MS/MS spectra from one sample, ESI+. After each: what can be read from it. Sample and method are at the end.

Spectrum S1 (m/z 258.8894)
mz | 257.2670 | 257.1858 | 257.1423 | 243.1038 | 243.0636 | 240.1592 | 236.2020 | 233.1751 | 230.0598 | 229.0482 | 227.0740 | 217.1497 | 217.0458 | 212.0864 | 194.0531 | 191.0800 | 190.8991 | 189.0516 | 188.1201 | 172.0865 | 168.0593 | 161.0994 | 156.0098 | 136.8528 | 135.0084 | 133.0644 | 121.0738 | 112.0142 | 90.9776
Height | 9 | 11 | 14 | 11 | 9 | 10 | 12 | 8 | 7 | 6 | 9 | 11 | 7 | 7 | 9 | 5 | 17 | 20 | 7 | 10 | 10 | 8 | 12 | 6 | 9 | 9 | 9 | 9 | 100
Reads as salt cluster ion (CH5O4Cl2Na3K+). This scan alone may not settle the call. Retention 14.0 min.

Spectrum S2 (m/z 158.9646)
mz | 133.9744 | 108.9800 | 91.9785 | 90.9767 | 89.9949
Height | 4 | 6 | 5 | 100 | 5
Reads as salt cluster ion (C2H2O4Na3+). This scan alone may not settle the call. Retention 14.1 min.

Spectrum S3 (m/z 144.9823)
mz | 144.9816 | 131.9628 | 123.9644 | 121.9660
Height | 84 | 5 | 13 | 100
Reads as inorganic or metal-containing ion. Retention 14.1 min.

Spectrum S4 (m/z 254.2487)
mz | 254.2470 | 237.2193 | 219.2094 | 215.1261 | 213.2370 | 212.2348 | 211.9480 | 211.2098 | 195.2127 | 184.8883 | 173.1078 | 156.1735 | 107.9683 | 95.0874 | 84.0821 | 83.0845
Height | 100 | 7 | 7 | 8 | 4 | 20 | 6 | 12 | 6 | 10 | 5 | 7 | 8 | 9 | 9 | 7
Best ion formula, uncertain: C16H32NO+. This scan alone may not settle the call. Retention 14.2 min.

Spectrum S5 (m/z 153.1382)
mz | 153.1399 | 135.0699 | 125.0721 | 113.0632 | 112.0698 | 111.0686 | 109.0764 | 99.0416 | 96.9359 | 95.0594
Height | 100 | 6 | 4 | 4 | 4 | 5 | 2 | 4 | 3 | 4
Best ion formula, uncertain: C9H17N2+. This scan alone may not settle the call. Retention 14.2 min.

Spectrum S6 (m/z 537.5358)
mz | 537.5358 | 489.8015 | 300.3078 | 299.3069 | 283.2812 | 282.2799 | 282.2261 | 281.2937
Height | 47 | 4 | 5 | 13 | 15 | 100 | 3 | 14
Tentatively N-[2-(hexadecanoylamino)ethyl]hexadecanamide, CCCCCCCCCCCCCCCC(=O)NCCNC(=O)CCCCCCCCCCCCCCC or a related isomer (C34H68N2O2, [M+H]+). Likely class: Fatty Acyls. Retention 14.2 min.
Assigned peaks: m/z 537.5358 C34H69N2O2+ (precursor); m/z 299.3069 C18H39N2O+; m/z 282.2799 C18H36NO+; m/z 281.2937 C18H37N2+
Candidates for C34H68N2O2 [M+H]+, with the chance of each: N-[2-(hexadecanoylamino)ethyl]hexadecanamide, CCCCCCCCCCCCCCCC(=O)NCCNC(=O)CCCCCCCCCCCCCCC (66%); none of these (34%)

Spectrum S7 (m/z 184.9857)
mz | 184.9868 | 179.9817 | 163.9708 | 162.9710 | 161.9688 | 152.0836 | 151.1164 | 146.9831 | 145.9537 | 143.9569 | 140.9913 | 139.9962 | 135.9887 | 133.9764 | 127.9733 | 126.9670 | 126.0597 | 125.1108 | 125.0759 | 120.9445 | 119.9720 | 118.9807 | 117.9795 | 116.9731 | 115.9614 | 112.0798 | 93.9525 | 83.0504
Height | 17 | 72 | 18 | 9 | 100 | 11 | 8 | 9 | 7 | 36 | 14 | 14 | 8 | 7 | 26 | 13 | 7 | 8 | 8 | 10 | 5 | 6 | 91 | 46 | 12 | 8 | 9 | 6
Reads as inorganic or metal-containing ion. Retention 14.2 min.

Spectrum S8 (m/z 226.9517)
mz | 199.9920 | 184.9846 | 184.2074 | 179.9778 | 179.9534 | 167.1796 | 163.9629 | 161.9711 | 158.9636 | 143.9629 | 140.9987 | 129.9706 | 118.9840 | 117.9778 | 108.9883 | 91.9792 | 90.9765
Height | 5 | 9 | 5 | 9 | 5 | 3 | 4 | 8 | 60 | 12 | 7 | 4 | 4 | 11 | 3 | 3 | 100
Reads as inorganic or metal-containing ion. Retention 14.3 min.

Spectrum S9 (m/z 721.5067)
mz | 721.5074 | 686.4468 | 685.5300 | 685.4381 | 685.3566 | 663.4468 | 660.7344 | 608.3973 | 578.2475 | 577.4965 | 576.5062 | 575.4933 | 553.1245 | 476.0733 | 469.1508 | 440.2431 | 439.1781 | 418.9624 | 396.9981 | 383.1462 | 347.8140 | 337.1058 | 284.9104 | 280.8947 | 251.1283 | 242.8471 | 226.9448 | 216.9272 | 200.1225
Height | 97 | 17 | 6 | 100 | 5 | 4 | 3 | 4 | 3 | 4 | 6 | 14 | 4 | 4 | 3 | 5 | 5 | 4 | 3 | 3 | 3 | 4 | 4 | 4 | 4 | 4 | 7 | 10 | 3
Best ion formula, uncertain: C44H70N2O4P+. Another ion of the same compound would help confirm this. Much of the strong signal is not assigned to this ion. Retention 14.3 min.

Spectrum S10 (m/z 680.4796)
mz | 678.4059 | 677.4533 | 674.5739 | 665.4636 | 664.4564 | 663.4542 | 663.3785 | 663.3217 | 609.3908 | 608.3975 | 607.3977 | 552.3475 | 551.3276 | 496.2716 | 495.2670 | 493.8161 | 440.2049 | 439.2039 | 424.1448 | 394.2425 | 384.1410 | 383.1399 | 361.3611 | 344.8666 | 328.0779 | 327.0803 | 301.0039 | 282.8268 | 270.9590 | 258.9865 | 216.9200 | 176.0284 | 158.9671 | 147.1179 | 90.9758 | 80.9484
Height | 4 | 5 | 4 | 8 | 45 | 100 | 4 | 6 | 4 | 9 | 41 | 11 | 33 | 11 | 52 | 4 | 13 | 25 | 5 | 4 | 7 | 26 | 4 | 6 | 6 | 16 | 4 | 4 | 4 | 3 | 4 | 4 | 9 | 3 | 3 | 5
Likely Tris(2,4-di-tert-butylphenyl)phosphate, CC(C)(C)c1ccc(OP(=O)(Oc2ccc(C(C)(C)C)cc2C(C)(C)C)Oc2ccc(C(C)(C)C)cc2C(C)(C)C)c(C(C)(C)C)c1 (C42H63O4P, [M+NH4]+). Likely class: Organic phosphoric acids and derivatives. Retention 14.4 min.
Assigned peaks: m/z 663.4542 C42H64O4P+ (NH3 lost); m/z 551.3276 C34H48O4P+; m/z 495.2670 C30H40O4P+; m/z 439.2039 C26H32O4P+; m/z 383.1399 C22H24O4P+
Candidates for C42H63O4P [M+NH4]+, with the chance of each: Tris(2,4-di-tert-butylphenyl)phosphate, CC(C)(C)c1ccc(OP(=O)(Oc2ccc(C(C)(C)C)cc2C(C)(C)C)Oc2ccc(C(C)(C)C)cc2C(C)(C)C)c(C(C)(C)C)c1 (81%); none of these (19%)

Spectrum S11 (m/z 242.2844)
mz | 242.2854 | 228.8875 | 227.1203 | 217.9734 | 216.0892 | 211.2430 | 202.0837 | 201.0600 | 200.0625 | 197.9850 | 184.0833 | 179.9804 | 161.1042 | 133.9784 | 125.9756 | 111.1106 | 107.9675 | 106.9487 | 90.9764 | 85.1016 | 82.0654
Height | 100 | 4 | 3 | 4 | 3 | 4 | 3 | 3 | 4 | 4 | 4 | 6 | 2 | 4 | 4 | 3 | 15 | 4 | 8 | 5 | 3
Best ion formula, uncertain: C16H36N+. Retention 14.4 min.

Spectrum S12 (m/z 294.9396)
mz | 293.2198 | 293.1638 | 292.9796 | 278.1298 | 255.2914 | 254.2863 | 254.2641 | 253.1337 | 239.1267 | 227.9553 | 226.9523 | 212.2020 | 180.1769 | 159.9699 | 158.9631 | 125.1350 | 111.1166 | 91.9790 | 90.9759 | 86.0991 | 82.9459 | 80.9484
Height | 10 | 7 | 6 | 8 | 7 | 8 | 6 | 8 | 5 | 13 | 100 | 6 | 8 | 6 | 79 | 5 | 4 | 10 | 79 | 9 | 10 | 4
Reads as salt cluster ion (C4O4F6Na3+). Retention 14.4 min.

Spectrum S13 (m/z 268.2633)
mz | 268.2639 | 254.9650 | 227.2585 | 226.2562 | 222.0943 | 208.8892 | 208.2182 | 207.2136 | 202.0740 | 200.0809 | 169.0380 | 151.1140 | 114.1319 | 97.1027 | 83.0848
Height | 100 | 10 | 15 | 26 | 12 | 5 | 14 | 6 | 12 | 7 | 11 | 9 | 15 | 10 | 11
Best ion formula, uncertain: C17H34NO+. Retention 14.4 min.

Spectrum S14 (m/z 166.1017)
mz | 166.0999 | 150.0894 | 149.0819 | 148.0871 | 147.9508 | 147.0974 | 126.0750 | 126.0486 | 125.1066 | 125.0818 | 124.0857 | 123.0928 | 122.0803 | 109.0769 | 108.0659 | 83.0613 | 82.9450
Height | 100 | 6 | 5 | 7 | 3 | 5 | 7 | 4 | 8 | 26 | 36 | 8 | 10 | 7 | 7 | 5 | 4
No annotation. Retention 14.4 min.

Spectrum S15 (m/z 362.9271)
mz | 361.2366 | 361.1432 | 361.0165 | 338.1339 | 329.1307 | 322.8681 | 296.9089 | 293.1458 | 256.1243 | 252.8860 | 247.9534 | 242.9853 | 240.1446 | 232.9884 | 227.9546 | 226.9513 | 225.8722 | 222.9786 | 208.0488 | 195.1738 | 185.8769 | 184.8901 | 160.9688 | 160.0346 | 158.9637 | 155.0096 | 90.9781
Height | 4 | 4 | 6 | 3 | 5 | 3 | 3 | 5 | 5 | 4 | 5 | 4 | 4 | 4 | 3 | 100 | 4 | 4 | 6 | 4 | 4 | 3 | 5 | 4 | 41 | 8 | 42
Reads as inorganic or metal-containing ion. Retention 14.4 min.

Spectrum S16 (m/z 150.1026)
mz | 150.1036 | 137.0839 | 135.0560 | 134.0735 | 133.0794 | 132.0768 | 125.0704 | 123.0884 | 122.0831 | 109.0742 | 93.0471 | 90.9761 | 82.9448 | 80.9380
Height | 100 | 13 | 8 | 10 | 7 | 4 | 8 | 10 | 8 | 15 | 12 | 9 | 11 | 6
Best ion formula, uncertain: C8H12N3+. Retention 14.5 min.

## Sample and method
Sample origin: Citrus sinensis
Instrument: maXis 4G
Preparation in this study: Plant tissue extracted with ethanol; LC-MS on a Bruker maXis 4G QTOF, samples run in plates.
Strain: Hamlin
Genotype: rootstock: Swingle
Material: Budwood
Health: Sick
Hlb disease rating: 3.5
Data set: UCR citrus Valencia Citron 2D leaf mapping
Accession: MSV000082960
